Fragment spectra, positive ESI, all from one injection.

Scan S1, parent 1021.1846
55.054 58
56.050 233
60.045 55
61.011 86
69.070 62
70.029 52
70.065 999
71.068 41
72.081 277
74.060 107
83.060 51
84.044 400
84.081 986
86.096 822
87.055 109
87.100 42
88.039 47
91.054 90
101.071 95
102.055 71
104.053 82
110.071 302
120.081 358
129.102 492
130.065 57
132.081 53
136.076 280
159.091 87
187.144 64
Fragments with one fitting formula: 159.091 C10H11N2+, 132.081 C9H10N+, 130.065 C9H8N+, 110.071 C5H8N3+, 102.055 C4H8NO2+, 101.071 C4H9N2O+, 91.054 C7H7+, 87.055 C3H7N2O+, 86.096 C5H12N+, 84.081 C5H10N+, 84.044 C4H6NO+, 83.060 C4H7N2+, 74.060 C3H8NO+, 72.081 C4H10N+, 70.065 C4H8N+, 70.029 C3H4NO+, 69.070 C5H9+, 60.045 C2H6NO+, 56.050 C3H6N+, 55.054 C4H7+. Possible markers: 110.071 (histidine immonium), 86.096 (leucine or isoleucine immonium), 84.081 (lysine or pipecolate immonium). Eluted at 5.4 min.

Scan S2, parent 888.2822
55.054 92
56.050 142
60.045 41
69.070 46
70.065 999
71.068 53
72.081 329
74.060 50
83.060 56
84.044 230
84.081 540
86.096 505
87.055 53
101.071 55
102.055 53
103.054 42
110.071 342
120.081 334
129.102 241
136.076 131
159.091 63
Fragments with one fitting formula: 159.091 C10H11N2+, 110.071 C5H8N3+, 102.055 C4H8NO2+, 101.071 C4H9N2O+, 87.055 C3H7N2O+, 86.096 C5H12N+, 84.081 C5H10N+, 84.044 C4H6NO+, 83.060 C4H7N2+, 72.081 C4H10N+, 70.065 C4H8N+, 56.050 C3H6N+, 55.054 C4H7+. Possible markers: 110.071 (histidine immonium), 86.096 (leucine or isoleucine immonium), 84.081 (lysine or pipecolate immonium). Eluted at 5.4 min.

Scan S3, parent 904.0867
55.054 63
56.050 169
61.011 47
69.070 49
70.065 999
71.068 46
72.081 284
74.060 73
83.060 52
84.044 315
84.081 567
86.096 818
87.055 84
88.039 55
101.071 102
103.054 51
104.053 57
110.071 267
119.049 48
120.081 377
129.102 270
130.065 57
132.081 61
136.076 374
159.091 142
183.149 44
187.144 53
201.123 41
Fragments with one fitting formula: 159.091 C10H11N2+, 132.081 C9H10N+, 130.065 C9H8N+, 110.071 C5H8N3+, 103.054 C8H7+, 101.071 C4H9N2O+, 88.039 C3H6NO2+, 87.055 C3H7N2O+, 86.096 C5H12N+, 84.081 C5H10N+, 84.044 C4H6NO+, 83.060 C4H7N2+, 74.060 C3H8NO+, 72.081 C4H10N+, 70.065 C4H8N+, 56.050 C3H6N+, 55.054 C4H7+. Possible markers: 110.071 (histidine immonium), 86.096 (leucine or isoleucine immonium), 84.081 (lysine or pipecolate immonium). Eluted at 5.4 min.

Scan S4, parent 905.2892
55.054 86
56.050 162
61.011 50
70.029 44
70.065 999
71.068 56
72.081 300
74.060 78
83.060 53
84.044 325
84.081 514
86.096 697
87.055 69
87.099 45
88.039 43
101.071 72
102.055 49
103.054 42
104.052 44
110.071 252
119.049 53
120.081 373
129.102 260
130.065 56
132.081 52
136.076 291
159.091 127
Fragments with one fitting formula: 159.091 C10H11N2+, 132.081 C9H10N+, 130.065 C9H8N+, 110.071 C5H8N3+, 101.071 C4H9N2O+, 87.055 C3H7N2O+, 86.096 C5H12N+, 84.081 C5H10N+, 84.044 C4H6NO+, 83.060 C4H7N2+, 74.060 C3H8NO+, 72.081 C4H10N+, 70.065 C4H8N+, 56.050 C3H6N+, 55.054 C4H7+. Possible markers: 110.071 (histidine immonium), 86.096 (leucine or isoleucine immonium), 84.081 (lysine or pipecolate immonium). Eluted at 5.4 min.

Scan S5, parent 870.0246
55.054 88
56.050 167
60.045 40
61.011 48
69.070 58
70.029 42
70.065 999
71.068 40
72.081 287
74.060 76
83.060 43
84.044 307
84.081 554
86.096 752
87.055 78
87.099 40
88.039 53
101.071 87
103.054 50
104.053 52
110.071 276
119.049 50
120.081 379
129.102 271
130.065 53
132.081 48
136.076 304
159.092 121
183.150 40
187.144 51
Fragments with one fitting formula: 159.092 C10H11N2+, 130.065 C9H8N+, 110.071 C5H8N3+, 101.071 C4H9N2O+, 88.039 C3H6NO2+, 87.055 C3H7N2O+, 86.096 C5H12N+, 84.081 C5H10N+, 84.044 C4H6NO+, 74.060 C3H8NO+, 72.081 C4H10N+, 70.065 C4H8N+, 69.070 C5H9+, 56.050 C3H6N+, 55.054 C4H7+. Possible markers: 110.071 (histidine immonium), 86.096 (leucine or isoleucine immonium), 84.081 (lysine or pipecolate immonium). Eluted at 5.4 min.

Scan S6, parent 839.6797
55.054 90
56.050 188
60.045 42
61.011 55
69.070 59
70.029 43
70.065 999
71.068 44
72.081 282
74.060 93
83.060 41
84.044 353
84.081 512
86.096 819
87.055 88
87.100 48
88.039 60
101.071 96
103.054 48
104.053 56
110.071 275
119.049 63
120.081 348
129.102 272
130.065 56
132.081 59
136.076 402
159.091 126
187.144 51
Fragments with one fitting formula: 159.091 C10H11N2+, 132.081 C9H10N+, 130.065 C9H8N+, 110.071 C5H8N3+, 101.071 C4H9N2O+, 88.039 C3H6NO2+, 87.055 C3H7N2O+, 86.096 C5H12N+, 84.081 C5H10N+, 84.044 C4H6NO+, 74.060 C3H8NO+, 72.081 C4H10N+, 70.065 C4H8N+, 69.070 C5H9+, 56.050 C3H6N+, 55.054 C4H7+. Possible markers: 110.071 (histidine immonium), 86.096 (leucine or isoleucine immonium), 84.081 (lysine or pipecolate immonium). Eluted at 5.4 min.

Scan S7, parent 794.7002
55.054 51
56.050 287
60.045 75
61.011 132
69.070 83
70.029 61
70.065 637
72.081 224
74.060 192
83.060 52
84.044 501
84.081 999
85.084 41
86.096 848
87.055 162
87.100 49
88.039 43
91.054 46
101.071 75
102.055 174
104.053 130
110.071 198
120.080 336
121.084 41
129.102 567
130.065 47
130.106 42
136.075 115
Fragments with one fitting formula: 110.071 C5H8N3+, 102.055 C4H8NO2+, 101.071 C4H9N2O+, 87.055 C3H7N2O+, 86.096 C5H12N+, 84.081 C5H10N+, 84.044 C4H6NO+, 83.060 C4H7N2+, 74.060 C3H8NO+, 72.081 C4H10N+, 70.065 C4H8N+, 70.029 C3H4NO+, 69.070 C5H9+, 60.045 C2H6NO+, 56.050 C3H6N+, 55.054 C4H7+. Possible markers: 110.071 (histidine immonium), 86.096 (leucine or isoleucine immonium), 84.081 (lysine or pipecolate immonium). Eluted at 5.4 min.

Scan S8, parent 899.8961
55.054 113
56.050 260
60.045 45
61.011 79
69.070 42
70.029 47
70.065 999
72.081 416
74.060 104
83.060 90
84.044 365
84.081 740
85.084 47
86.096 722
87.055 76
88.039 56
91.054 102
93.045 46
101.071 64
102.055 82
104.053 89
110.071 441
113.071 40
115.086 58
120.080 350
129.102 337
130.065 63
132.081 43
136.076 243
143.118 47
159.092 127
Fragments with one fitting formula: 159.092 C10H11N2+, 130.065 C9H8N+, 115.086 C5H11N2O+, 110.071 C5H8N3+, 102.055 C4H8NO2+, 101.071 C4H9N2O+, 91.054 C7H7+, 88.039 C3H6NO2+, 87.055 C3H7N2O+, 86.096 C5H12N+, 84.081 C5H10N+, 84.044 C4H6NO+, 83.060 C4H7N2+, 74.060 C3H8NO+, 72.081 C4H10N+, 70.065 C4H8N+, 56.050 C3H6N+, 55.054 C4H7+. Possible markers: 110.071 (histidine immonium), 86.096 (leucine or isoleucine immonium), 84.081 (lysine or pipecolate immonium). Eluted at 5.4 min.

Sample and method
Sample origin: Mus musculus
Instrument: Q Exactive
Material: liver
Extract: 70% methanol
Data set: BAAT knockout mouse metabolome
